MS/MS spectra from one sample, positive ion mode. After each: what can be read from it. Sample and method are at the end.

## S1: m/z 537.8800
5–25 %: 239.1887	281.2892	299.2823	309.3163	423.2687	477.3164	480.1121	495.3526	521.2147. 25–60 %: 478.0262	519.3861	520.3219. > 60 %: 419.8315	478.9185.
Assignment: Reads as inorganic or metal-containing ion. This scan alone may not settle the call. (p = 0.68). RT 24.8 min.

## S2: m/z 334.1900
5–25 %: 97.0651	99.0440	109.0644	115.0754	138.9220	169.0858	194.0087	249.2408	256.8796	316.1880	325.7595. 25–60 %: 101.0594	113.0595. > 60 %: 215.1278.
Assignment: Fragments with one fitting formula: 115.0754 C6H11O2+, 113.0595 C6H9O2+, 109.0644 C7H9O+, 101.0594 C5H9O2+, 99.0440 C5H7O2+, 97.0651 C6H9O+. No formula scored well. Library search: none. RT 24.8 min.

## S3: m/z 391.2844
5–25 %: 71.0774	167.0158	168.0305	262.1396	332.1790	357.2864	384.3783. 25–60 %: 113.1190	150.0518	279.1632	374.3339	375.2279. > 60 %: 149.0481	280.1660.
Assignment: Ion formula probably C24H39O4+. This scan alone may not settle the call. Much of the strong signal is not assigned to this ion. RT 24.9 min.

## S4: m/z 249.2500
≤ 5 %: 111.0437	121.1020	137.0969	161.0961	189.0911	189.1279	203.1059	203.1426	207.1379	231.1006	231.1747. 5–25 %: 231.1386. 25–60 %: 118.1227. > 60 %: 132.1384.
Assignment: No formula scored well. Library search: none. RT 24.9 min.

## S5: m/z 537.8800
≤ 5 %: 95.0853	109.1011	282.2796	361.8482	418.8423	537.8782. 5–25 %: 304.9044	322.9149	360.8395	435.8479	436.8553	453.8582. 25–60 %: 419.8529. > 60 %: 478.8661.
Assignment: Reads as inorganic or metal-containing ion. (p = 0.80). RT 25.0 min.

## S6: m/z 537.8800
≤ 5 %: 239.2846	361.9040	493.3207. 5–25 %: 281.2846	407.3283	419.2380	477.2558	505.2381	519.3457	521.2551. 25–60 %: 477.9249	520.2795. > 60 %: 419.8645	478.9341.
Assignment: Reads as inorganic or metal-containing ion. This scan alone may not settle the call. (p = 0.78). RT 25.0 min.

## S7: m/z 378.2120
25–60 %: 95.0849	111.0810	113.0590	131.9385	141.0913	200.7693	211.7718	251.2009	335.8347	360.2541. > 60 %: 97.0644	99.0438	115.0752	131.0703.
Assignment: Ion formula probably C17H32NO8+. The call may need more than this one scan. (p = 0.61). RT 25.0 min.

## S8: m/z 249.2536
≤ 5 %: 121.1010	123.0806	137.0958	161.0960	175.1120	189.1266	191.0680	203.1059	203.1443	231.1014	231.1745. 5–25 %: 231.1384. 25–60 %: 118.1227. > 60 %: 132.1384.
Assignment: Fragments with one fitting formula: 132.1384 C7H18NO+, 118.1227 C6H16NO+. No formula scored well. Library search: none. RT 25.0 min.

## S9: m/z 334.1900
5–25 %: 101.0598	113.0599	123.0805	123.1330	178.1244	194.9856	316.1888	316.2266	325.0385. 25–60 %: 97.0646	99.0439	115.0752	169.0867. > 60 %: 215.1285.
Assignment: Fragments with one fitting formula: 123.0805 C8H11O+, 115.0752 C6H11O2+, 113.0599 C6H9O2+, 101.0598 C5H9O2+, 99.0439 C5H7O2+, 97.0646 C6H9O+. No formula scored well. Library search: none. RT 25.1 min.

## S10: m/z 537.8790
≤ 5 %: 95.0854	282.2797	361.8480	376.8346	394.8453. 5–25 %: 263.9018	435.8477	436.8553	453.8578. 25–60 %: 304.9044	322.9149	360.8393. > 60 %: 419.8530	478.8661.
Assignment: Reads as inorganic or metal-containing ion. (p = 0.80). RT 25.3 min.

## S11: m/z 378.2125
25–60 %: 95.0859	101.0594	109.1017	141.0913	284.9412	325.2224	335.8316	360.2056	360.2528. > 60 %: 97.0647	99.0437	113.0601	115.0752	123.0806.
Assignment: Ion formula probably C17H32NO8+. This scan alone may not settle the call. (p = 0.70). RT 25.3 min.
Structure candidates for C17H28O8 [M+NH4]+, most likely first: 18% CC(=O)OCC1OC(OCCCCC(=O)O)C(C)C(C)C1OC(C)=O; 3% CCCC(=O)OCC1OC(OC)C(OC(=O)CCC(=O)O)C(C)C1C; 3% CC(=O)OCC1OC(OCCCCC(=O)O)C(OC(C)=O)C(C)C1C; 76% something else

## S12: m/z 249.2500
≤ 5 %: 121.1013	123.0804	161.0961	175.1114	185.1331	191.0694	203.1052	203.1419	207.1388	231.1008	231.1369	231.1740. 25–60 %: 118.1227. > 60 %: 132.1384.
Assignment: No formula scored well. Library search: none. RT 25.4 min.

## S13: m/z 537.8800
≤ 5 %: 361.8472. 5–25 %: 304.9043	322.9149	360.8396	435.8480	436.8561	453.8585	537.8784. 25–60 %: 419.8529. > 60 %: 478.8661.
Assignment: Reads as inorganic or metal-containing ion. (p = 0.80). RT 25.4 min.

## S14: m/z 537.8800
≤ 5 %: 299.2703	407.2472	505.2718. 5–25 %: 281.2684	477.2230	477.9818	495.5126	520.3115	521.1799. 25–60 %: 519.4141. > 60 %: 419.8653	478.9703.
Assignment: Reads as inorganic or metal-containing ion. (p = 0.80). RT 25.5 min.

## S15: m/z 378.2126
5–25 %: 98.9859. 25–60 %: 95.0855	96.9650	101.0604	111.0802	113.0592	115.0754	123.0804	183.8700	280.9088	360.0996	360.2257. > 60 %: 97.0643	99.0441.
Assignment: Ion formula probably C17H32NO8+. This scan alone may not settle the call. (p = 0.72). RT 25.5 min.

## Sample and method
Instrument: LTQ Velos ETD
This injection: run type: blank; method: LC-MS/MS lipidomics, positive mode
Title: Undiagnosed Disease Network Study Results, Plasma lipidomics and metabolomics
